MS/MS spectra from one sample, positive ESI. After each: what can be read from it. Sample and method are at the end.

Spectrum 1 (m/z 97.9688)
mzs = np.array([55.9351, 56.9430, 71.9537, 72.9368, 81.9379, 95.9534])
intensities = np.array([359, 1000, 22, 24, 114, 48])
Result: Likely inorganic or metal-containing ion. Estimated probability 0.80. Eluted at 111 s.

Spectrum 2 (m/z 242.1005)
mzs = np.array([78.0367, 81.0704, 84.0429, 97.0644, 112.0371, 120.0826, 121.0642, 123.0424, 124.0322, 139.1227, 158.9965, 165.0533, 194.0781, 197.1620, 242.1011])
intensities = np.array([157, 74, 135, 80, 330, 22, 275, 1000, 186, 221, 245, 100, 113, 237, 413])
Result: [M+Na]+ of C9H17NO5; a weak lead is pantothenic acid, CC(C)(CO)C(O)C(=O)NCCC(=O)O or something close to it. Estimated probability 0.58. Eluted at 129 s.
Possible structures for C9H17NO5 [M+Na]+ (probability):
pantothenic acid, CC(C)(CO)C(O)C(=O)NCCC(=O)O 0.34
other 0.66
Peak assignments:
242.1011 precursor
165.0533 C7H10NaO3+
123.0424 C5H8NaO2+
121.0642 C8H9O+
112.0371 C3H7NNaO2+
97.0644 C6H9O+
84.0429 C2H7NNaO+
81.0704 C6H9+

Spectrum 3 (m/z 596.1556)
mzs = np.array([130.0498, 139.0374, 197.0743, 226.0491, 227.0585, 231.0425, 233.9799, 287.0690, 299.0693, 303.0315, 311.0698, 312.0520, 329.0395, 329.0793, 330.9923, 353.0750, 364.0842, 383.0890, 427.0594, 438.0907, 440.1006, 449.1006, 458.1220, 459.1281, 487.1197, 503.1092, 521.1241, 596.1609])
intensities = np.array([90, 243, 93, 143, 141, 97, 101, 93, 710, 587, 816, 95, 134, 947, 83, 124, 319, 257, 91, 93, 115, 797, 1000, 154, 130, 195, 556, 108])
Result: Precursor loses C2H5NO2 to 521.1241. Low-mass fragments fit 130.0498 C5H8NO3+. No confident formula. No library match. Eluted at 135 s.

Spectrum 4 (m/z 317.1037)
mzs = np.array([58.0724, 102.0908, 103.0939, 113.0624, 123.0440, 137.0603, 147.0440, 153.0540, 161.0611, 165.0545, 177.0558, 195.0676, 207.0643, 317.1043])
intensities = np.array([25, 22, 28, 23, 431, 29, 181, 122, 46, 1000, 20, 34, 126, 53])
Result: Ion C17H17O6+, likely [M+H]+ of C17H16O6; structure open. Estimated probability 0.85. Eluted at 148 s.
Peak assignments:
317.1043 precursor
165.0545 C9H9O3+
161.0611 C10H9O2+
147.0440 C9H7O2+
123.0440 C7H7O2+

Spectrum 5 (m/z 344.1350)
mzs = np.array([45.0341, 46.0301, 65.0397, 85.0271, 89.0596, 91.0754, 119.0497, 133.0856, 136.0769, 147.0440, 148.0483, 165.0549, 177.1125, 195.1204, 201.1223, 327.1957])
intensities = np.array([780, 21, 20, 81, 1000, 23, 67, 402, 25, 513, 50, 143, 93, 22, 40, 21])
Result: [M+NH4]+ of C15H18O8; probably O=C(O)C=Cc1ccc(OC2OC(CO)C(O)C(O)C2O)cc1 or a near isomer. Estimated probability 0.71. Eluted at 149 s.
Possible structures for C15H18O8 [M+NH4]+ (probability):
O=C(O)C=Cc1ccc(OC2OC(CO)C(O)C(O)C2O)cc1 0.36
O=C(C=Cc1ccccc1O)OC1OC(CO)C(O)C(O)C1O 0.10
Coumaroyl Hexoside, O=C(C=Cc1ccc(O)cc1)OC1OC(CO)C(O)C(O)C1O 0.06
other 0.48
Peak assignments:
177.1125 C8H17O4+
165.0549 C9H9O3+
147.0440 C9H7O2+
133.0856 C6H13O3+
119.0497 C8H7O+
89.0596 C4H9O2+
45.0341 C2H5O+

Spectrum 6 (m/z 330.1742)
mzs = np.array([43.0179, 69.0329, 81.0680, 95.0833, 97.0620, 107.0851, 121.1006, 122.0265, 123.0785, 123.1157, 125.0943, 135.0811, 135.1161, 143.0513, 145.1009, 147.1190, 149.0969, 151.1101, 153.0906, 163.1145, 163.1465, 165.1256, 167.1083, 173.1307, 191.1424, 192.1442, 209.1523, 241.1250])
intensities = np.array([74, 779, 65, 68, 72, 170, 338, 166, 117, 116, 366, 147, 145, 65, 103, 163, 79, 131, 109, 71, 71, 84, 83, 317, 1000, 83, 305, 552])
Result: Ion formula probably C16H28NO4S+. A better scan would help confirm this. Eluted at 158 s.

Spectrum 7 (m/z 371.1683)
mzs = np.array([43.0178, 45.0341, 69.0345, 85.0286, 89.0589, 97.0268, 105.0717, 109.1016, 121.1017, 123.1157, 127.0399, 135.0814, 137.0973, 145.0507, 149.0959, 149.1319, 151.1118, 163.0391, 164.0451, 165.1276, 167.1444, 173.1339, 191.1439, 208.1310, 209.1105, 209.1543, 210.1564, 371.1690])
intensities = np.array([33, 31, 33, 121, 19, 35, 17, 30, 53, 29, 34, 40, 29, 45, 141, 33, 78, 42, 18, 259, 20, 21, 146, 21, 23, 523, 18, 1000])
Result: Low-mass fragments fit 137.0973 C9H13O+, 135.0814 C9H11O+, 127.0399 C6H7O3+, 121.1017 C9H13+, 109.1016 C8H13+, 85.0286 C4H5O2+, 69.0345 C4H5O+, 45.0341 C2H5O+, 43.0178 C2H3O+. Ranked ion formulas (unconfirmed): C16H28NaO8+, score 0.15. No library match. Eluted at 170 s.

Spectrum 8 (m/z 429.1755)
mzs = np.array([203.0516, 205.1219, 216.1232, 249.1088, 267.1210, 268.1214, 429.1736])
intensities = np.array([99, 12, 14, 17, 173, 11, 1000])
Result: Ion formula probably C18H30NaO10+. This spectrum alone may not be enough to confirm it. Estimated probability 0.57. Eluted at 181 s.
Peak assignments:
429.1736 precursor
267.1210 C12H20NaO5+
205.1219 C13H17O2+

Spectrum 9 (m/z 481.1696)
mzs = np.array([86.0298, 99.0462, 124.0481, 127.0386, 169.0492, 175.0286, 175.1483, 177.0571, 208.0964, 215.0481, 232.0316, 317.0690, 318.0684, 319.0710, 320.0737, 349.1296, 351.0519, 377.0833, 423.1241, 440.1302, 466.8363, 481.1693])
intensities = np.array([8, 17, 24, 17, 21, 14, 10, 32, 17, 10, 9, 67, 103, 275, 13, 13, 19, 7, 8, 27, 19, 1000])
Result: Composition C21H30NaO11+; not identified further. Another ion of the same compound would help confirm this. Eluted at 189 s.

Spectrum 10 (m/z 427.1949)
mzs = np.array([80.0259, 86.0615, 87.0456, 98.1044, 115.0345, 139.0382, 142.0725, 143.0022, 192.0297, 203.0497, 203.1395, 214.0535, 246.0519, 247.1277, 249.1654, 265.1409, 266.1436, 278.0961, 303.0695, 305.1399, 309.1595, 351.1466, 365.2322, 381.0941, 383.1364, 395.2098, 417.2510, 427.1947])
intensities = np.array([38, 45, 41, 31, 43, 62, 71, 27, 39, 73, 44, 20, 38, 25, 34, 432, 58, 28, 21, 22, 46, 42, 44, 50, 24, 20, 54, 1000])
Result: Ion formula probably C19H32NaO9+. Eluted at 196 s.

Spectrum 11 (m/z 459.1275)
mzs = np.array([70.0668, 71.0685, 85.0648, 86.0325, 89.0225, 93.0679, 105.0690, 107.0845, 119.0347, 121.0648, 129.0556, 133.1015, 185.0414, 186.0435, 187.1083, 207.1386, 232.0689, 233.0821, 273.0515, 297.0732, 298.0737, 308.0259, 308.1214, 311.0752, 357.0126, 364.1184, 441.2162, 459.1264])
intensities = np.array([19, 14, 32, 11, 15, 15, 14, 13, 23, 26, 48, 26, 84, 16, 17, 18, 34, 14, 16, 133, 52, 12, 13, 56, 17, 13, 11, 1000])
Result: Precursor loses C6H10O5 to 297.0732. Low-mass fragments fit 133.1015 C10H13+, 129.0556 C6H9O3+. No confident formula. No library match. Eluted at 199 s.

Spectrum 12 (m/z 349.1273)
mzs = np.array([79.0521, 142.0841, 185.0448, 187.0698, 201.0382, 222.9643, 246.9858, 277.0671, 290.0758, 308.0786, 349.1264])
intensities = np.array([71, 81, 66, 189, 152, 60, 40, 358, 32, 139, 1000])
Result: Ion formula probably C16H22NaO7+. Another ion of the same compound would help confirm this. Eluted at 201 s.

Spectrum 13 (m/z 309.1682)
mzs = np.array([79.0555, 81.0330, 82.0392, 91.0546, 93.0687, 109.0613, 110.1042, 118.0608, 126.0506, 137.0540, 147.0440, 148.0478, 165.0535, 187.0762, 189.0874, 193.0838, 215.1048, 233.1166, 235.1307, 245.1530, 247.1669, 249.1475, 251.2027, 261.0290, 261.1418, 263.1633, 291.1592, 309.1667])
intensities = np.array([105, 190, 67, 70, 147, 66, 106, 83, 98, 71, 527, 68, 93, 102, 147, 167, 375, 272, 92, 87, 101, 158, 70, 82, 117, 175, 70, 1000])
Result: Precursor loses CH2O2 to 263.1633, C2H4O2 to 249.1475. Low-mass fragments fit 91.0546 C7H7+. Ranked ion formulas (unconfirmed): C15H26NaO5+, score 0.29. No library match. Eluted at 202 s.

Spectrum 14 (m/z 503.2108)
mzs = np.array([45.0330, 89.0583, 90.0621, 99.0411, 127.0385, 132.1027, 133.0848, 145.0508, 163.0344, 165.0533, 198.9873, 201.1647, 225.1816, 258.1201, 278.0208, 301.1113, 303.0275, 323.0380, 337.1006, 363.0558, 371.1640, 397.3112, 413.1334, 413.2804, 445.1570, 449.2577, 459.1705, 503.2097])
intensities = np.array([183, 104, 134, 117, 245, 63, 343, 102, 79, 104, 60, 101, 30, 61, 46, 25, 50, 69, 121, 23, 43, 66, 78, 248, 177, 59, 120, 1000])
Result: Ion formula probably C21H36NaO12+. A better scan would help confirm this. Eluted at 205 s.

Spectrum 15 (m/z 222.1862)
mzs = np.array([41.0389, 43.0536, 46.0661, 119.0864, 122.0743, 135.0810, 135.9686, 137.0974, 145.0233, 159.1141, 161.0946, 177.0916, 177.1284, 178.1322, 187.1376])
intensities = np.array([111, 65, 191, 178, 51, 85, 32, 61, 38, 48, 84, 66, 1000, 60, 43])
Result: Ion C14H24NO+, likely [M+H]+ of C14H23NO; structure open. Estimated probability 0.80. Eluted at 217 s.
Possible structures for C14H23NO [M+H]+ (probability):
2-tert-butyl-6-[(dimethylamino)methyl]-4-methylphenol, Cc1cc(CN(C)C)c(O)c(C(C)(C)C)c1 0.13
4-tert-butyl-2-[(dimethylamino)methyl]-6-methylphenol, Cc1cc(C(C)(C)C)cc(CN(C)C)c1O 0.03
other 0.84
Peak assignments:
177.1284 C12H17O+
137.0974 C9H13O+
135.0810 C9H11O+
119.0864 C9H11+
46.0661 C2H8N+
43.0536 C3H7+
41.0389 C3H5+

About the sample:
Run type: pooled QC
Method: positive ESI, C18, iterative data-dependent MS/MS, collision energy 20 eV
Dataset: Apple Fruit Methanolic Extraction of Metabolites - Data Dependent LC-MSMS
Keywords: apple, methanol, fruit, food, metabolomics
